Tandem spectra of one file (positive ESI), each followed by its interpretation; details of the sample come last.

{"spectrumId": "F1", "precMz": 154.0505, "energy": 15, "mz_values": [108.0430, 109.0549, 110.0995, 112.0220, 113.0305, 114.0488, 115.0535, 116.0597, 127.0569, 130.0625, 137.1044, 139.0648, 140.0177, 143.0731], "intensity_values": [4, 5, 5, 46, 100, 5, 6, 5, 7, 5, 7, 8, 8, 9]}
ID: The ion is C7H8NO3+. This scan alone may not settle the call. Much of the strong signal is not assigned to this ion. Elutes at 114 s.

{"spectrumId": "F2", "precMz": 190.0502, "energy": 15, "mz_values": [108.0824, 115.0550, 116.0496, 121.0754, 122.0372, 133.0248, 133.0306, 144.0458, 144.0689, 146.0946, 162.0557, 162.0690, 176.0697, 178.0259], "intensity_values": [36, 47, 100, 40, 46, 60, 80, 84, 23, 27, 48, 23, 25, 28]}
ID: Ion formula probably C10H8NO3+. Much of the strong signal is not assigned to this ion. Elutes at 127 s.

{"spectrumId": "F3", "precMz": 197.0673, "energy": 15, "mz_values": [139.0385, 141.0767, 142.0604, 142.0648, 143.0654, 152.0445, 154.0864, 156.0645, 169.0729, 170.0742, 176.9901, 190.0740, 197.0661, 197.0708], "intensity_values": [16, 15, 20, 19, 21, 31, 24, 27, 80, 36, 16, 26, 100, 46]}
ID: Ion formula probably C7H9N4O3+. This scan alone may not settle the call. Elutes at 88 s.

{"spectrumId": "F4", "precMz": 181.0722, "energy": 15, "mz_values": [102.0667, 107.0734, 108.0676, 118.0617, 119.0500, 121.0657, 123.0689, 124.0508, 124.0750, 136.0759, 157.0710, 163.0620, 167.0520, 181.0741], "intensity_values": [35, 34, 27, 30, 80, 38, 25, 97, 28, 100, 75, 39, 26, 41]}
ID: Ion formula probably C7H9N4O2+. Elutes at 70 s.

{"spectrumId": "F5", "precMz": 153.0665, "energy": 15, "mz_values": [108.0458, 109.0492, 110.0360, 110.0597, 113.1008, 121.0405, 122.0244, 123.1463, 135.0558, 136.0402, 137.0425, 137.0719, 139.0502, 153.0664], "intensity_values": [31, 5, 2, 22, 2, 4, 8, 6, 3, 27, 2, 4, 5, 100], "annotation": ["C6H6NO+ (CH3NO lost)", "", "", "C6H8NO+ (HNCO lost)", "", "C6H5N2O+ (CH4O lost)", "C6H4NO2+ (CH5N lost)", "", "C7H7N2O+ (H2O lost)", "C7H6NO2+ (NH3 lost)", "", "", "C6H7N2O2+ (CH2 lost)", "C7H9N2O2+ (precursor)"]}
ID: [M+H]+ of C7H8N2O2, probably N1-Methyl-2-pyridone-5-carboxamide, Cn1cc(C(N)=O)ccc1=O. (p = 0.81). Elutes at 84 s.
Possible structures for C7H8N2O2 [M+H]+ (probability): N1-Methyl-2-pyridone-5-carboxamide, Cn1cc(C(N)=O)ccc1=O (0.81); other (0.19)

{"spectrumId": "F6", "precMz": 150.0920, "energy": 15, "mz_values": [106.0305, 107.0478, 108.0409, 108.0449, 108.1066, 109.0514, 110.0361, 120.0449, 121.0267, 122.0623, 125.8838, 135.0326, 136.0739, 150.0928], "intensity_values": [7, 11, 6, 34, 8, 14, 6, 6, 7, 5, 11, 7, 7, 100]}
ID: Ion formula probably C9H12NO+. Elutes at 104 s.

{"spectrumId": "F7", "precMz": 174.0918, "energy": 15, "mz_values": [107.0745, 117.0322, 118.0648, 120.0818, 130.0647, 131.0733, 132.0447, 134.0378, 143.0748, 144.0814, 145.0871, 146.0973, 162.0321, 174.0919], "intensity_values": [11, 8, 15, 11, 20, 17, 15, 16, 14, 37, 8, 20, 8, 100], "annotation": ["", "C8H5O+ (C3H7N lost)", "C8H8N+ (C3H4O lost)", "C8H10N+ (C3H2O lost)", "C9H8N+ (C2H4O lost)", "", "C8H6NO+ (C3H6 lost)", "", "", "C10H10N+ (CH2O lost)", "", "C10H12N+ (CO lost)", "", "C11H12NO+ (precursor)"]}
ID: Ion formula probably C11H12NO+. (p = 0.58). Elutes at 118 s.

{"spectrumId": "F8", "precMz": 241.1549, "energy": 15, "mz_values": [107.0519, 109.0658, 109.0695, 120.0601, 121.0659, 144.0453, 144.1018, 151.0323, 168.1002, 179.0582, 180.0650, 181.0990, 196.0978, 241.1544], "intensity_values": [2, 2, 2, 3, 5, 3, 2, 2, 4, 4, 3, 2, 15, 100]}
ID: Ion formula probably C12H21N2O3+. This scan alone may not settle the call. Elutes at 80 s.

{"spectrumId": "F9", "precMz": 203.0816, "energy": 15, "mz_values": [103.0563, 105.0713, 117.0576, 118.0166, 128.0504, 129.0573, 130.0655, 130.1416, 131.0703, 134.0631, 140.0522, 157.0778, 185.0717, 203.0812], "intensity_values": [2, 2, 3, 3, 7, 3, 100, 2, 12, 3, 6, 28, 6, 3], "annotation": ["", "", "", "", "C9H6N+ (C2H5NO2 lost)", "", "C9H8N+ (C2H3NO2 lost)", "", "", "", "", "", "C11H9N2O+ (H2O lost)", "C11H11N2O2+ (precursor)"]}
ID: C11H11N2O2+; most likely C11H10N2O2 as [M+H]+. No structure assigned. This scan alone may not settle the call. (p = 0.83). Elutes at 98 s.

{"spectrumId": "F10", "precMz": 218.0486, "energy": 15, "mz_values": [103.0548, 104.0597, 119.0500, 120.0602, 121.0654, 122.0698, 130.0668, 132.0424, 136.9305, 144.0830, 160.0961, 174.0913, 175.0959, 201.0243], "intensity_values": [31, 4, 6, 4, 100, 16, 8, 2, 2, 7, 2, 6, 4, 4], "annotation": ["C8H7+", "", "C8H7O+ (H5NO3S lost)", "", "C8H9O+ (H3NO3S lost)", "", "", "", "", "", "", "", "", ""]}
ID: Ion formula probably C8H12NO4S+. The call may need more than this one scan. (p = 0.81). Elutes at 84 s.

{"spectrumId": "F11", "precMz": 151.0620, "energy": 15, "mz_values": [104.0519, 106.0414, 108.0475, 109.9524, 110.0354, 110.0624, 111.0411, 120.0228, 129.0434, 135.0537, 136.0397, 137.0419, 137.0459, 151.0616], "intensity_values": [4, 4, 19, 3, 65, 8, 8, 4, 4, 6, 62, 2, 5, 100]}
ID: Ion formula probably C6H7N4O+. This scan alone may not settle the call. Elutes at 81 s.

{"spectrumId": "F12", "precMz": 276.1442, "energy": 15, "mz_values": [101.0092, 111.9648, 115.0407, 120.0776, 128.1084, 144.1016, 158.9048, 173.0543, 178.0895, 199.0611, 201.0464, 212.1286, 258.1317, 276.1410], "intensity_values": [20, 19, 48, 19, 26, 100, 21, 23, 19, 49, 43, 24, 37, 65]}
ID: Precursor loses CH2O2 + H2O to 212.1286, C5H8O4 to 144.1016. By mass alone: 128.1084 C7H14NO+. No formula scored well. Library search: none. Elutes at 92 s.

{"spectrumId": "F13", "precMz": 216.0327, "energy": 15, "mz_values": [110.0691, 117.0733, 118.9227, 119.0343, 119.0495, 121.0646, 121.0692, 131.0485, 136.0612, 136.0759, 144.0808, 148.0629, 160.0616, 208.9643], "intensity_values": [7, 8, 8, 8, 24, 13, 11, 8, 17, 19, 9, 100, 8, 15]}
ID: Precursor loses SO3 to 136.0759. No formula scored well. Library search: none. Elutes at 72 s.

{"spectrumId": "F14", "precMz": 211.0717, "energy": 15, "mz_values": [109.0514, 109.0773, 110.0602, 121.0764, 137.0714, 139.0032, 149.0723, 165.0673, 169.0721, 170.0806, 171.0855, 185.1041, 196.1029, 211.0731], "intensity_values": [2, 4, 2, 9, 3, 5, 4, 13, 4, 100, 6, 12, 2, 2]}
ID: The ion is C9H11N2O4+. This scan alone may not settle the call. Much of the strong signal is not assigned to this ion. Elutes at 109 s.

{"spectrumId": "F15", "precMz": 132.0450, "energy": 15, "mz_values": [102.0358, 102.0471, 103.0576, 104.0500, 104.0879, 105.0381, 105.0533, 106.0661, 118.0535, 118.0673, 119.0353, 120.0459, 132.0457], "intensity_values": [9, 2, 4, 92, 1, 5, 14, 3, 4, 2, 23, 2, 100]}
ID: Precursor loses CO to 104.0500. By mass alone: 104.0500 C7H6N+. Tentative formulas, best first: C8H6NO+ 0.95. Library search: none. Elutes at 119 s.

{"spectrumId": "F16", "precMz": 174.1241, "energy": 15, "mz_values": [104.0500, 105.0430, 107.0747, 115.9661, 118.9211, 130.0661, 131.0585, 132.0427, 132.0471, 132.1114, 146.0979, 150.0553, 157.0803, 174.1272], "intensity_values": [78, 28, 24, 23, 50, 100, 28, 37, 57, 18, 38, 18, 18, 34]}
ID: No formula scored well. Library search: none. Elutes at 94 s.

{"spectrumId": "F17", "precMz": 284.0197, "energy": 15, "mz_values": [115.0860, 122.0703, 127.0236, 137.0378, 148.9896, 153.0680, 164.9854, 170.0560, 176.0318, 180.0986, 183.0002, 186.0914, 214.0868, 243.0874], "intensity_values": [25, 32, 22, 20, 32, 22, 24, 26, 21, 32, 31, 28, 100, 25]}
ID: Ion formula probably C9H11NNaO6S+. Another ion of the same compound would help confirm this. Much of the strong signal is not assigned to this ion. Elutes at 74 s.

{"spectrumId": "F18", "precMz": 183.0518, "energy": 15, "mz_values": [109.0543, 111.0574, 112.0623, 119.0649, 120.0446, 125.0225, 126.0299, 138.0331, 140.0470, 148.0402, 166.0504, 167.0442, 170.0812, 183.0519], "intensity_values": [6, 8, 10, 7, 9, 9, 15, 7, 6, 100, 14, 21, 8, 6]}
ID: The ion is C6H7N4O3+. This scan alone may not settle the call. Much of the strong signal is not assigned to this ion. Elutes at 89 s.

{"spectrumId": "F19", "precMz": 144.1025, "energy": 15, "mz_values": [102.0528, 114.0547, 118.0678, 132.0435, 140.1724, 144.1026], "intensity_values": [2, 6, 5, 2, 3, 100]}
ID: Ion formula probably C7H14NO2+. Elutes at 75 s.

{"spectrumId": "F20", "precMz": 286.1290, "energy": 15, "mz_values": [101.0602, 125.0245, 126.0281, 129.0798, 140.0718, 142.0863, 144.1013, 182.0862, 209.0442, 210.0485, 214.0884, 220.9979, 268.0598, 286.1316], "intensity_values": [2, 100, 10, 2, 3, 3, 8, 3, 32, 4, 3, 3, 2, 7], "annotation": ["", "C6H5O3+", "", "", "", "", "C7H14NO2+", "", "C10H9O5+ (C3H11NO lost)", "", "", "", "", "C13H20NO6+ (precursor)"]}
ID: Ion formula probably C13H20NO6+. (p = 0.81). Elutes at 101 s.

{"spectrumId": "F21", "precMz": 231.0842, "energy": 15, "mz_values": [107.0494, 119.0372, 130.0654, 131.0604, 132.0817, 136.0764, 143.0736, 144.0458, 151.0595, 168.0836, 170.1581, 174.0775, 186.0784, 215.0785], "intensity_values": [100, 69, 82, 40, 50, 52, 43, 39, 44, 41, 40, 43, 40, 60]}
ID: No formula scored well. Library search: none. Elutes at 110 s.

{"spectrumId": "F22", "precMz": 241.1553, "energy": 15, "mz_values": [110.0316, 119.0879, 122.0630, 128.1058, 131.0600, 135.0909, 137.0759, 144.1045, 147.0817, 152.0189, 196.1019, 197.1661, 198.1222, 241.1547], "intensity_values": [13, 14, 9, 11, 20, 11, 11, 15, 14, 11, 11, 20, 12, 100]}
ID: Ion formula probably C12H21N2O3+. The call may need more than this one scan. Elutes at 102 s.

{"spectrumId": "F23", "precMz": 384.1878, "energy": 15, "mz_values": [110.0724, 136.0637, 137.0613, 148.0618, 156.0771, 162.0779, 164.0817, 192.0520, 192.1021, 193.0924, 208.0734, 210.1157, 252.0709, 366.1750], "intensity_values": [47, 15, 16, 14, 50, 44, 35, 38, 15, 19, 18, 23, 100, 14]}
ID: No formula scored well. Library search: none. The spectrum may be mixed. Elutes at 113 s.

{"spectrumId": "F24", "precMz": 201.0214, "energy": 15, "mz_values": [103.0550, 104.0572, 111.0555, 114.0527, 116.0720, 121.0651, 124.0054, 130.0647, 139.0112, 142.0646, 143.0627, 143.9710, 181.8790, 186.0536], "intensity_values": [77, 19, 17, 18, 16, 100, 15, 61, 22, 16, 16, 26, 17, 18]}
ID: Precursor loses SO3 to 121.0651. By mass alone: 103.0550 C8H7+. No formula scored well. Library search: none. Elutes at 82 s.

{"spectrumId": "F25", "precMz": 348.0689, "energy": 15, "mz_values": [104.0508, 129.0577, 132.0446, 146.0644, 155.1169, 156.0824, 172.0377, 173.0386, 186.0952, 201.1241, 253.0837, 270.1085, 270.1165, 348.0703], "intensity_values": [8, 11, 40, 6, 9, 6, 100, 11, 6, 14, 7, 29, 14, 21], "annotation": ["C7H6N+", "", "C8H6NO+", "", "", "", "C8H7NNaO2+", "", "", "", "", "", "", "C14H15NNaO8+ (precursor)"]}
ID: C14H15NNaO8+; most likely C14H15NO8 as [M+Na]+. No structure assigned. This scan alone may not settle the call. (p = 0.72). Elutes at 117 s.

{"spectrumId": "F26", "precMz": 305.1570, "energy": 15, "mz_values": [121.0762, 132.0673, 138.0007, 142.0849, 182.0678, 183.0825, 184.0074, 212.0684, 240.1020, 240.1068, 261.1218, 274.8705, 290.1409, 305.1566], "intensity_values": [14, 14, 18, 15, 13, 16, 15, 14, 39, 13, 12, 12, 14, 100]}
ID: No formula scored well. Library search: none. Elutes at 125 s.

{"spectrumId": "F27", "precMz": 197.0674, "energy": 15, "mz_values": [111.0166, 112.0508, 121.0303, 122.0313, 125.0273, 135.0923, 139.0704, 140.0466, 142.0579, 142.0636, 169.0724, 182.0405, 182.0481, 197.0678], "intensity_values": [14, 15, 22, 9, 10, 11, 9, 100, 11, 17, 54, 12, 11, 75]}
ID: Ion formula probably C7H9N4O3+. Elutes at 112 s.

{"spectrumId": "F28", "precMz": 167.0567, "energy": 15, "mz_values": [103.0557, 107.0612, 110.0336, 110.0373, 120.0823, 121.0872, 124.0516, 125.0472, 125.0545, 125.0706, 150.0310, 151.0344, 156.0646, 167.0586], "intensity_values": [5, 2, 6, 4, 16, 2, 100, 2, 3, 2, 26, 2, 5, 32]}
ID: Precursor loses NH3 to 150.0310, HNCO to 124.0516. By mass alone: 110.0336 C4H4N3O+. No formula scored well. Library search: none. Elutes at 97 s.

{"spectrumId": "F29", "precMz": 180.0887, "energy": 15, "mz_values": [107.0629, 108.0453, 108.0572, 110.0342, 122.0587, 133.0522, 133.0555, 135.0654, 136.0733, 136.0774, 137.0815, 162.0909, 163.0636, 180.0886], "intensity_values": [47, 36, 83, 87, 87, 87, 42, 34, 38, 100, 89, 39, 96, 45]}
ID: The ion is C7H10N5O+. This scan alone may not settle the call. Elutes at 104 s.

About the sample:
Mass spectrometer: Waters SYNAPT G2-S
